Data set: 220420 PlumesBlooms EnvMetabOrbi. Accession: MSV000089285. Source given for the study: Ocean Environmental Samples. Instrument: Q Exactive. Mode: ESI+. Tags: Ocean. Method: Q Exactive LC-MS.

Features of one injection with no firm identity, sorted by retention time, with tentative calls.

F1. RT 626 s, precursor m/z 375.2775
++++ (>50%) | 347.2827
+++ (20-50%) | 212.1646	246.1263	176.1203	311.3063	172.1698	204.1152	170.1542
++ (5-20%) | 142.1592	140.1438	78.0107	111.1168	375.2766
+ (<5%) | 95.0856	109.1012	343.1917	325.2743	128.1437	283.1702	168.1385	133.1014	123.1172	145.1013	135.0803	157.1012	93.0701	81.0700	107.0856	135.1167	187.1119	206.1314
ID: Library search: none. No confident formula. Mass differences fit CO to 347.2827. Fragments with one fitting formula: 172.1698 C10H22NO+, 170.1542 C10H20NO+, 142.1592 C9H20N+, 140.1438 C9H18N+, 111.1168 C8H15+.

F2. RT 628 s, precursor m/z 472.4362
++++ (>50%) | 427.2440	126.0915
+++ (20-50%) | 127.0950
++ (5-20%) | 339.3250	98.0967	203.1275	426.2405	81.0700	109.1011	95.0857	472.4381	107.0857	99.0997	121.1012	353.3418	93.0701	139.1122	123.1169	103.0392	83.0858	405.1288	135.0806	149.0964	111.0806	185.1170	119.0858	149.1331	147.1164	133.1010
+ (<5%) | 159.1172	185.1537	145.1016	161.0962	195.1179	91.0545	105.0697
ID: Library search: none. No confident formula. Fragments with one fitting formula: 149.1331 C11H17+, 149.0964 C10H13O+, 139.1122 C9H15O+, 135.0806 C9H11O+, 133.1010 C10H13+, 126.0915 C7H12NO+, 123.1169 C9H15+, 121.1012 C9H13+, 119.0858 C9H11+, 111.0806 C7H11O+, 109.1011 C8H13+, 107.0857 C8H11+, 103.0392 C4H7O3+, 98.0967 C6H12N+, 95.0857 C7H11+, 93.0701 C7H9+, 83.0858 C6H11+, 81.0700 C6H9+.

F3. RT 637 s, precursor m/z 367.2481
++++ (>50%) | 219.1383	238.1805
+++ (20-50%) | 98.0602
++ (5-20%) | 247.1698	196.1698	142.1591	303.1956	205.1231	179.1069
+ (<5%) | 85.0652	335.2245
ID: Ion C21H35O5+, likely [M+H]+ of C21H34O5; structure open. Confidence 0.72.
Peak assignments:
- m/z 179.1069 C11H15O2+ (loss of C10H20O3)
- m/z 205.1231 C13H17O2+ (loss of C8H18O3)
- m/z 219.1383 C14H19O2+ (loss of C7H16O3)
- m/z 247.1698 C16H23O2+ (loss of C5H12O3)
- m/z 303.1956 C19H27O3+ (loss of C2H8O2)

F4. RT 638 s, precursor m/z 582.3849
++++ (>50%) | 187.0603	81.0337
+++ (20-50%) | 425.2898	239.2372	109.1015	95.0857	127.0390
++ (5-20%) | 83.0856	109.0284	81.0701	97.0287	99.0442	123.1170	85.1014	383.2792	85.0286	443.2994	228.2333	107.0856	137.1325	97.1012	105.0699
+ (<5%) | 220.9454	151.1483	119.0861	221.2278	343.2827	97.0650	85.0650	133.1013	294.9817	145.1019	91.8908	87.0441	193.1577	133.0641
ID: Tentatively CCCCCCCCCCCCCCCC(=O)OC1C(O)C(COC(C)=O)OC(OCC(O)C(O)CO)C1O or a related isomer (C28H52O11, [M+NH4]+). Confidence 0.51.
Peak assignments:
- m/z 81.0337 C5H5O+
- m/z 81.0701 C6H9+
- m/z 83.0856 C6H11+
- m/z 85.0286 C4H5O2+
- m/z 85.0650 C5H9O+
- m/z 85.1014 C6H13+
- m/z 87.0441 C4H7O2+
- m/z 95.0857 C7H11+
- m/z 97.0287 C5H5O2+
- m/z 97.0650 C6H9O+
- m/z 97.1012 C7H13+
- m/z 99.0442 C5H7O2+
- m/z 105.0699 C8H9+
- m/z 107.0856 C8H11+
- m/z 109.0284 C6H5O2+
- m/z 109.1015 C8H13+
- m/z 119.0861 C9H11+
- m/z 123.1170 C9H15+
- m/z 127.0390 C6H7O3+
- m/z 133.1013 C10H13+
- m/z 137.1325 C10H17+
- m/z 145.1019 C11H13+
- m/z 151.1483 C11H19+
- m/z 187.0603 C8H11O5+
- m/z 228.2333 C14H30NO+
- m/z 239.2372 C16H31O+

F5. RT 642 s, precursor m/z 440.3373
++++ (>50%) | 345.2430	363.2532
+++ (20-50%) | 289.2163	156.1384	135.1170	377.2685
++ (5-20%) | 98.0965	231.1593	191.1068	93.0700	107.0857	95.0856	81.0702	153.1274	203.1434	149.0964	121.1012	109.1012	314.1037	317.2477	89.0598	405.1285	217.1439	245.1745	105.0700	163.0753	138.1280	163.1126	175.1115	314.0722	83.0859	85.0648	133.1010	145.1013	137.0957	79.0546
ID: Ion formula probably C25H46NO5+. Confidence 0.83.
Peak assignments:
- m/z 79.0546 C6H7+
- m/z 81.0702 C6H9+
- m/z 83.0859 C6H11+
- m/z 85.0648 C5H9O+
- m/z 93.0700 C7H9+
- m/z 95.0856 C7H11+
- m/z 105.0700 C8H9+
- m/z 107.0857 C8H11+
- m/z 109.1012 C8H13+
- m/z 121.1012 C9H13+
- m/z 133.1010 C10H13+
- m/z 135.1170 C10H15+
- m/z 137.0957 C9H13O+
- m/z 145.1013 C11H13+
- m/z 149.0964 C10H13O+
- m/z 153.1274 C10H17O+
- m/z 156.1384 C9H18NO+
- m/z 163.0753 C10H11O2+
- m/z 163.1126 C11H15O+
- m/z 175.1115 C12H15O+
- m/z 191.1068 C12H15O2+
- m/z 203.1434 C14H19O+
- m/z 217.1439 C11H21O4+
- m/z 231.1593 C12H23O4+
- m/z 245.1745 C13H25O4+ (loss of C12H21NO)
- m/z 345.2430 C22H33O3+ (loss of C3H13NO2)
- m/z 363.2532 C22H35O4+ (loss of C3H11NO)
- m/z 377.2685 C23H37O4+ (loss of C2H9NO)

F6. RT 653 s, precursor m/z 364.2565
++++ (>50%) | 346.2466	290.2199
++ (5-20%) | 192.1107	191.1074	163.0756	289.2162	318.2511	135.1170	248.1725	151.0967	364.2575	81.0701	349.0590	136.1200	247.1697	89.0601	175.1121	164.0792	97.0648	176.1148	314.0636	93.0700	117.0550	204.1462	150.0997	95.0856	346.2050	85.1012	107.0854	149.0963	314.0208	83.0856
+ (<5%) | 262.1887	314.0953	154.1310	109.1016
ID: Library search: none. No confident formula. Mass differences fit H2O to 346.2466, CH2O2 to 318.2511. Fragments with one fitting formula: 151.0967 C6H15O4+, 149.0963 C10H13O+, 135.1170 C10H15+, 117.0550 C5H9O3+, 107.0854 C8H11+, 97.0648 C6H9O+, 95.0856 C7H11+, 93.0700 C7H9+, 89.0601 C4H9O2+, 85.1012 C6H13+, 83.0856 C6H11+, 81.0701 C6H9+.

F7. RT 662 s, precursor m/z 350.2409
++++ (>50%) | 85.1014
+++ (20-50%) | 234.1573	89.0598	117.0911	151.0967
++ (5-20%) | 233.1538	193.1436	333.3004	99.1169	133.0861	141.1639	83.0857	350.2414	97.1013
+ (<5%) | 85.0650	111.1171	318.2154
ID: Composition C21H33O4+; not identified further. The selected precursor is its M+1 isotope peak. Confidence 0.96.

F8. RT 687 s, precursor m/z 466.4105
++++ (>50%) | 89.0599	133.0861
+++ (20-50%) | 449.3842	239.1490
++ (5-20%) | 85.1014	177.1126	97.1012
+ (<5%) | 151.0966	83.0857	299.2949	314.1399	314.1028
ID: Tentatively CCCCCCCCCCCCCCCOCCOCCOCCOCCOCCO or a related isomer (C25H52O6, [M+NH4]+). Likely class: Organooxygen compounds. Confidence 0.53.
Peak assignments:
- m/z 83.0857 C6H11+
- m/z 85.1014 C6H13+
- m/z 97.1012 C7H13+
- m/z 151.0966 C6H15O4+
- m/z 239.1490 C10H23O6+
- m/z 449.3842 C25H53O6+ (loss of NH3)
Candidates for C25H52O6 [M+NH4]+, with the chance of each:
- CCCCCCCCCCCCCCCOCCOCCOCCOCCOCCO (0.53)
- not listed (0.47)

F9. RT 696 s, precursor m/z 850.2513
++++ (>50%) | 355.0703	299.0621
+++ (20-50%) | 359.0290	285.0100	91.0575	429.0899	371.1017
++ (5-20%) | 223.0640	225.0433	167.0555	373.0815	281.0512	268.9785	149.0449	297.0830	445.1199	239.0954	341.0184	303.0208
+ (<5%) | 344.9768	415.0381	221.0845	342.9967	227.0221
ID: Likely siloxane background ion. Confidence 0.95.

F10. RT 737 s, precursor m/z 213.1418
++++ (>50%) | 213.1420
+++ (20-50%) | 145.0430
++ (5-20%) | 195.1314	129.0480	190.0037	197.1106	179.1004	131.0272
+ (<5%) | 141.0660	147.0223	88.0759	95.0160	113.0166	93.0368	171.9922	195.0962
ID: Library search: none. No confident formula. Mass differences fit H2O to 195.1314.
